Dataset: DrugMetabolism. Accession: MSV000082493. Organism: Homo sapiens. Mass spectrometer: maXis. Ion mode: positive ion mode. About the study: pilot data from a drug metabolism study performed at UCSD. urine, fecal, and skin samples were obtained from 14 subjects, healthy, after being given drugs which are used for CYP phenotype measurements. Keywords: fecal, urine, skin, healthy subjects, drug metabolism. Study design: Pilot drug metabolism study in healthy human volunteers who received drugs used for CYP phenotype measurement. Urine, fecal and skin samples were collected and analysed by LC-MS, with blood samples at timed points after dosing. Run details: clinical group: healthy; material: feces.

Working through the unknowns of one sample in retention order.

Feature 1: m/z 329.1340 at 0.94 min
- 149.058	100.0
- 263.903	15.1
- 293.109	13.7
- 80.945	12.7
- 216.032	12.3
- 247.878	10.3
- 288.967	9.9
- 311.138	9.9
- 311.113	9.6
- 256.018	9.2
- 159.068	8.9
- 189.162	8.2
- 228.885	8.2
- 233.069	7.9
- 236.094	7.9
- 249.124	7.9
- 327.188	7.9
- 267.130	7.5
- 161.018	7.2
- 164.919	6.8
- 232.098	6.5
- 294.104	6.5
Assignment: Ion formula probably C14H21N2O7+. This ion alone may not settle the call. (p = 0.54).
Peak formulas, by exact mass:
- 149.058 = C9H9O2+ (loss of C5H12N2O5)
- 161.018 = C4H5N2O5+ (loss of C10H16O2)
- 232.098 = C13H14NO3+ (loss of CH7NO4)
- 249.124 = C13H17N2O3+ (loss of CH4O4)
- 293.109 = C14H17N2O5+ (loss of 2 H2O)

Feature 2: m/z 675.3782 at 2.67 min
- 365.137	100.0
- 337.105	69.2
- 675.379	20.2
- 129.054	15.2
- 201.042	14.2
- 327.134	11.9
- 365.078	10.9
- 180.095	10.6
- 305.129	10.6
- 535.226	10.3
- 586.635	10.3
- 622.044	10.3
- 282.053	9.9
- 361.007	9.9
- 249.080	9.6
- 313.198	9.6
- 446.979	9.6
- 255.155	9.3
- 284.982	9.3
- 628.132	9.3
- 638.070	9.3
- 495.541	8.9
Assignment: Ion formula probably C30H59O16+. This ion alone may not settle the call. (p = 0.73).
Peak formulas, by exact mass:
- 129.054 = C6H9O3+
- 305.129 = C24H17+
- 313.198 = C17H29O5+
- 327.134 = C23H19O2+
- 337.105 = C20H17O5+
- 365.137 = C22H21O5+
- 535.226 = C20H39O16+ (loss of C10H20)
- 675.379 = precursor

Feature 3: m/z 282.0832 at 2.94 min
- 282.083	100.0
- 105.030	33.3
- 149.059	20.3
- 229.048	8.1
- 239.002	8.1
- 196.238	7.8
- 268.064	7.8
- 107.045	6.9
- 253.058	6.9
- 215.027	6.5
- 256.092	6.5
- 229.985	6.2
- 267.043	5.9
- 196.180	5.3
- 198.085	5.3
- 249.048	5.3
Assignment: No confident match or formula.

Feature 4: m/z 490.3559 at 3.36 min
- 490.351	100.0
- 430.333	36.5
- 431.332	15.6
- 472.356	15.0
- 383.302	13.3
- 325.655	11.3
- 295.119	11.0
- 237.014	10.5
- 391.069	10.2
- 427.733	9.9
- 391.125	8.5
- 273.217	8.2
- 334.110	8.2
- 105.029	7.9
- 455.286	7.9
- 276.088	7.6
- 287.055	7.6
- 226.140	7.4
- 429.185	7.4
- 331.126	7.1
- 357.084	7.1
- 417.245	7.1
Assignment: Composition C29H48NO5+; not identified further. This scan alone may not settle the call.

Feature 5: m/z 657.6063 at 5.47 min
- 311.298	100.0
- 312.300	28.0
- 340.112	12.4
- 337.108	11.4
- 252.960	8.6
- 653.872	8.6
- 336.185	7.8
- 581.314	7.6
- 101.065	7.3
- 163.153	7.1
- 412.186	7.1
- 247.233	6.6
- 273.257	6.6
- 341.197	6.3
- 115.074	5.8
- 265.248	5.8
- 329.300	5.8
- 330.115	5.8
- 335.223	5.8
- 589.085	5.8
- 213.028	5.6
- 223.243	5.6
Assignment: Composition C40H81O6+; not identified further. This scan alone may not settle the call.

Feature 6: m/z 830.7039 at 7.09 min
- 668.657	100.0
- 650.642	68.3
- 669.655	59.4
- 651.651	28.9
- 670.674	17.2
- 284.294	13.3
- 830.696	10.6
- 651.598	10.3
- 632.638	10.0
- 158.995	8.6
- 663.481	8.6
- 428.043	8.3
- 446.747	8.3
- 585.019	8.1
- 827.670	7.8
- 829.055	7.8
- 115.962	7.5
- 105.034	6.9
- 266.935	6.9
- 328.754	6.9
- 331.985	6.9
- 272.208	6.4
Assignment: Likely the lipid HexCer 42:0;O3 (C48H95NO9, [M+H]+). This scan alone may not settle the call. (p = 0.83).
Peak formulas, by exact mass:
- 105.034 = C7H5O+
- 284.294 = C18H38NO+
- 650.642 = C42H84NO3+ (loss of C6H12O6)
- 651.598 = C45H79O2+ (loss of C3H17NO7)
- 668.657 = C42H86NO4+ (loss of C6H10O5)
- 669.655 = C46H85O2+ (loss of C2H11NO7)
- 670.674 = C42H88NO4+ (loss of C6H8O5)
- 830.696 = precursor
